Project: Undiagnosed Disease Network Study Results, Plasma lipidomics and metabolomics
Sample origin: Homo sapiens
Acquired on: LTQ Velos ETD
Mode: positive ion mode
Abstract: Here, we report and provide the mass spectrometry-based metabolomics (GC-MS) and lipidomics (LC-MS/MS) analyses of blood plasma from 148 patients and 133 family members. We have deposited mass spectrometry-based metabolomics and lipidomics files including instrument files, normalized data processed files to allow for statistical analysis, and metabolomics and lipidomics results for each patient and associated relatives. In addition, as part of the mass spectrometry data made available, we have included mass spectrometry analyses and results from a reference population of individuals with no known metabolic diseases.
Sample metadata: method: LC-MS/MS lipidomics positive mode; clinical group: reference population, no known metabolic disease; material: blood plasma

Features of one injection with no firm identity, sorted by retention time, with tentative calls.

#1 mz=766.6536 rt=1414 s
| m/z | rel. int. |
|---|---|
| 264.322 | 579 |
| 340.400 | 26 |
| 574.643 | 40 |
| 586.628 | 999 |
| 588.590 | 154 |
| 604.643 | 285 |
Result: The ion is C46H88NO7+. A better scan would help confirm this.

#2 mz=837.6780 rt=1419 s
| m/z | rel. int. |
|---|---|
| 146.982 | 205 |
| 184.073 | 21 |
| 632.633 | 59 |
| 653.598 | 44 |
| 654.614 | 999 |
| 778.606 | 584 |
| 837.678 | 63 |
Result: Probably SM 42:1;O2, C47H95N2O6P, as [M+Na]+. Estimated probability 0.87.
Fragment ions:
146.982 C2H5NaO4P+
632.633 C42H82NO2+
654.614 C42H81NNaO2+ loss of C5H14NO4P
778.606 C44H86NNaO6P+ loss of C3H9N
837.678 C47H95N2NaO6P+ (precursor)

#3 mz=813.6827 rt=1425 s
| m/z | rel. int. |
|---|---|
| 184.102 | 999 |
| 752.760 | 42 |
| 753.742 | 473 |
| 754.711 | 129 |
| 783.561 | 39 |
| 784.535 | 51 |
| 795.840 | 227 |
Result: Probably SM 42:2;O2, C47H93N2O6P, as [M+H]+. A better scan would help confirm this. Estimated probability 0.75.

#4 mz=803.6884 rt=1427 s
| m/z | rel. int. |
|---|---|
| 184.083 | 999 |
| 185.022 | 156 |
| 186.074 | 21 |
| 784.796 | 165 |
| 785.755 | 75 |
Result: Tentative composition C46H94N2O6P+. What was isolated is the M+2 isotope of that ion. Estimated probability 0.52.

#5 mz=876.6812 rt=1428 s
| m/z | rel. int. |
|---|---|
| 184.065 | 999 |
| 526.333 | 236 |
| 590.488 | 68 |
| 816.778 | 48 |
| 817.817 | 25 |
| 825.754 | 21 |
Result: Tentative composition C52H95NO7P+. A better scan would help confirm this. Estimated probability 0.79.
Fragment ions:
590.488 C33H69NO5P+

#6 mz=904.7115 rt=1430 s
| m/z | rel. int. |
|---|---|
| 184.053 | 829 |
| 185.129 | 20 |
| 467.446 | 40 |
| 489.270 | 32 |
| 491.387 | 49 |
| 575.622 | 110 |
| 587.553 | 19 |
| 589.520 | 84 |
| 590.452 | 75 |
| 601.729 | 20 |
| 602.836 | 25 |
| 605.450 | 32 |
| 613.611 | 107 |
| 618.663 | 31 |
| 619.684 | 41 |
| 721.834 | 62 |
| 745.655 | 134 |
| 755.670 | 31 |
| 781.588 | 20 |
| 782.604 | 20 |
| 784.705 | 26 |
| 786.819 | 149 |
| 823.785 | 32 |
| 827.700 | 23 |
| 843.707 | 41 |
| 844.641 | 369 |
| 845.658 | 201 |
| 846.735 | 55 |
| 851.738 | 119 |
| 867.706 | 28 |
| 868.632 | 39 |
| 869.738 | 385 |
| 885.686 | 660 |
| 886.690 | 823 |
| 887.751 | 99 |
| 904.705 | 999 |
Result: Tentative composition C54H99NO7P+. A better scan would help confirm this.

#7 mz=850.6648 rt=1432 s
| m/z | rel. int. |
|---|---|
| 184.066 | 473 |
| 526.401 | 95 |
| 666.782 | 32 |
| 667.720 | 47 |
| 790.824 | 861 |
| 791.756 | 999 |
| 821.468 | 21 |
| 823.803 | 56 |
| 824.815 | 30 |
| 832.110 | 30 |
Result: Tentative composition C50H93NO7P+. Some main peaks are unassigned, so the spectrum may be mixed.

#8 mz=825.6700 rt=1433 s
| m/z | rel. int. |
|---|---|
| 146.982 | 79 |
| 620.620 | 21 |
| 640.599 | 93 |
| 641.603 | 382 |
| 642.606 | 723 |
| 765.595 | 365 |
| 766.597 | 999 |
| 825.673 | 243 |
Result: Tentative composition C46H93N2NaO6P+. What was isolated is the M+2 isotope of that ion.

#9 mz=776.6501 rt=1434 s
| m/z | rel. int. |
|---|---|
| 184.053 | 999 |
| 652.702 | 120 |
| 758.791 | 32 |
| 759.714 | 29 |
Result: Ion C44H91NO7P+, likely [M+H]+ of C44H90NO7P; structure open. Likely class: Glycerophospholipids. Estimated probability 0.73.

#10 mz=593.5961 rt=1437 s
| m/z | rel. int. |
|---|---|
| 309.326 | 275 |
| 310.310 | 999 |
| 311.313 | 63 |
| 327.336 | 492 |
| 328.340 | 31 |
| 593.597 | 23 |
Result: Likely CCCCCCCCCCCCCCCCCC(=O)NCCNC(=O)CCCCCCCCCCCCCCCCC or a close isomer (C38H76N2O2, [M+H]+). Likely class: Fatty Acyls. Estimated probability 0.75.
Fragment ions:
309.326 C20H41N2+
310.310 C20H40NO+
327.336 C20H43N2O+
593.597 C38H77N2O2+ (precursor)
Ranked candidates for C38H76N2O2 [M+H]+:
CCCCCCCCCCCCCCCCCC(=O)NCCNC(=O)CCCCCCCCCCCCCCCCC: 0.75
none of these: 0.25

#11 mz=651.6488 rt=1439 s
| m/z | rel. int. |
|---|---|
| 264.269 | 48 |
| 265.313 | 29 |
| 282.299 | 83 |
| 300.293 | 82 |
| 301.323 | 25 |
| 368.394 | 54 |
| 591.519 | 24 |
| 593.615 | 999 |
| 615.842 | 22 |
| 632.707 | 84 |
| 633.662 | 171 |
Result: Likely inorganic or metal-containing ion. Estimated probability 0.80.

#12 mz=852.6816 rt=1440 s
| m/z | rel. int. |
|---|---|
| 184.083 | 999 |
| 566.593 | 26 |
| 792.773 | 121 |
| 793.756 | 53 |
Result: Tentative composition C50H95NO7P+. A better scan would help confirm this.

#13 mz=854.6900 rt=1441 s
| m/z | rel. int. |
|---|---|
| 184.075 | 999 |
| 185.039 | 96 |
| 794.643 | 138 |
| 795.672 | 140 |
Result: Tentative composition C50H95NO7P+. What was isolated is the M+2 isotope of that ion. Estimated probability 0.51.

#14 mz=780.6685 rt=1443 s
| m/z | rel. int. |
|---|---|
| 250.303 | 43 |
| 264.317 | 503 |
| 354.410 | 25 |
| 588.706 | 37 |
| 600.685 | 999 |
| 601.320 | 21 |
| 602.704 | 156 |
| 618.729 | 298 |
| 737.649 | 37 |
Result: The ion is C47H90NO7+. A better scan would help confirm this. Some main peaks are unassigned, so the spectrum may be mixed.

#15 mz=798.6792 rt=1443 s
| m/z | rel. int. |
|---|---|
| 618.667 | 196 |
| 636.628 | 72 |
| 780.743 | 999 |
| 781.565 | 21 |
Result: The ion is C47H92NO8+. A better scan would help confirm this. Some main peaks are unassigned, so the spectrum may be mixed.

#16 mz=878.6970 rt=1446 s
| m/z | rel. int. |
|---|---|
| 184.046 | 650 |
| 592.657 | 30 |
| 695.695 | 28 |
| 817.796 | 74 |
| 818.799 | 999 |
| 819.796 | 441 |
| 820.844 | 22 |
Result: Tentative composition C52H97NO7P+. A better scan would help confirm this. Some main peaks are unassigned, so the spectrum may be mixed.
